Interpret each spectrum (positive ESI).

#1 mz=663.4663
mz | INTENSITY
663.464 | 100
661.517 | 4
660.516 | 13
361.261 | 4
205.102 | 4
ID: The ion is C33H68NaO11+. This ion alone may not settle the call. tR 417 s.

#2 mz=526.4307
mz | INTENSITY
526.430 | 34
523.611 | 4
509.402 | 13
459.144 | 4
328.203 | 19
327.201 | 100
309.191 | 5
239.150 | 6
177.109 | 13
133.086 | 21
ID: Mass differences fit NH3 to 509.402. C27H60NO8+; most likely C27H56O8 as [M+NH4]+. No structure assigned. Likely class: Organooxygen compounds. (p = 0.89). tR 424 s.

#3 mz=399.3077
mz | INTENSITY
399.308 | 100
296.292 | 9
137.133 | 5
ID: The ion is C21H44NaO5+. This ion alone may not settle the call. tR 431 s.

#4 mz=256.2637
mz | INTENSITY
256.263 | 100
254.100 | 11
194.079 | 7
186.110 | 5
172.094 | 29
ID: Best ion formula, uncertain: C16H34NO+. tR 461 s.

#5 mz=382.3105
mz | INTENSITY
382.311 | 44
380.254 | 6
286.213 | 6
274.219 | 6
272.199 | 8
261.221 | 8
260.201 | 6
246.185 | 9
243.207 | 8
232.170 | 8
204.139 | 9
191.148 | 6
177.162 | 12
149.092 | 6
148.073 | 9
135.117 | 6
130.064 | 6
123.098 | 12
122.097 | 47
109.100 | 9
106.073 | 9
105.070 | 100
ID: C26H40NO+; most likely C26H39NO as [M+H]+. No structure assigned. (p = 0.86). tR 503 s.

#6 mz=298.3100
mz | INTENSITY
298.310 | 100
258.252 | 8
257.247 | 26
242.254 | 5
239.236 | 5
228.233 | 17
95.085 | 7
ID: Mass differences fit C3H9N to 239.236. The ion is C19H40NO+. tR 518 s.

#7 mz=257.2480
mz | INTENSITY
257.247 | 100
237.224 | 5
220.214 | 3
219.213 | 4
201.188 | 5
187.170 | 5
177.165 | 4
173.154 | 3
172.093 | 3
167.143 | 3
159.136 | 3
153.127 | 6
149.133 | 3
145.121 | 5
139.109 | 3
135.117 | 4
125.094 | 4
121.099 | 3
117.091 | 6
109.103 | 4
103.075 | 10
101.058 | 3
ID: The ion is C16H33O2+. A better scan would help confirm this. tR 521 s.

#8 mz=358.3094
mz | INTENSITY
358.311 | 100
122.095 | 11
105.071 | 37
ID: Best ion formula, uncertain: C24H40NO+. A better scan would help confirm this. tR 522 s.

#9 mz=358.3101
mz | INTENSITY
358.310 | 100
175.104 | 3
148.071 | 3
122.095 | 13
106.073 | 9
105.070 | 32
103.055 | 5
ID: Best ion formula, uncertain: C24H40NO+. A better scan would help confirm this. (p = 0.70). tR 522 s.

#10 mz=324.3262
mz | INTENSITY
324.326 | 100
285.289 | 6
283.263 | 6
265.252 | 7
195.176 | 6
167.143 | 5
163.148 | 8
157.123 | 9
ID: Mass differences fit C3H9N to 265.252. Best ion formula, uncertain: C21H42NO+. A better scan would help confirm this. tR 529 s.

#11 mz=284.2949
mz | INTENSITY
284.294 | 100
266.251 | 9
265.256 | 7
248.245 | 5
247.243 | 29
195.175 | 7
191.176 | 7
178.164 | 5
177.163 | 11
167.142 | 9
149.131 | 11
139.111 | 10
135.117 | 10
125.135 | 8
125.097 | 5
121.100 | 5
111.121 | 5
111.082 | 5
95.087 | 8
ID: Best ion formula, uncertain: C18H38NO+. A better scan would help confirm this. tR 533 s.

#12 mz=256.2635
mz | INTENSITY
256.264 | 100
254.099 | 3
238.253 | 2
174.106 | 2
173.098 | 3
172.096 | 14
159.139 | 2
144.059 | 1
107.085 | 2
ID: Mass differences fit H2O to 238.253. Best ion formula, uncertain: C16H34NO+. tR 546 s.

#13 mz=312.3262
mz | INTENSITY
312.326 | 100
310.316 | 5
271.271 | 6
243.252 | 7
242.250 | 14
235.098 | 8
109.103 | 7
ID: Best ion formula, uncertain: C20H42NO+. tR 549 s.

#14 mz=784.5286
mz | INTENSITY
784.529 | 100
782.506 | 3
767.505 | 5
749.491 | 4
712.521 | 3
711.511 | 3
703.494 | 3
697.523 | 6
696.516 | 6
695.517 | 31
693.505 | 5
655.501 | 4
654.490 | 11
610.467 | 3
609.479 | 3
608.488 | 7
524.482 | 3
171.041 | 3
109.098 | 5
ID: Mass differences fit NH3 to 767.505, H2O + NH3 to 749.491. No confident formula. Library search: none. tR 564 s.

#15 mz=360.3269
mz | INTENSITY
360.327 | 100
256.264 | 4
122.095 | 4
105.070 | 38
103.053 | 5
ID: Likely C16 0 N-Acyl 2-phenylethylamine, CCCCCCCCCCCCCCCC(=O)NCCc1ccccc1 or a close isomer (C24H41NO, [M+H]+). Likely class: Fatty Acyls. (p = 0.80). tR 568 s.
Ranked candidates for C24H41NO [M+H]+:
80% C16 0 N-Acyl 2-phenylethylamine, CCCCCCCCCCCCCCCC(=O)NCCc1ccccc1
20% other

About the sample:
Species: Cyanobacteria
Mass spectrometer: maXis
Title: Cyanobacteria Plate 32 33 34
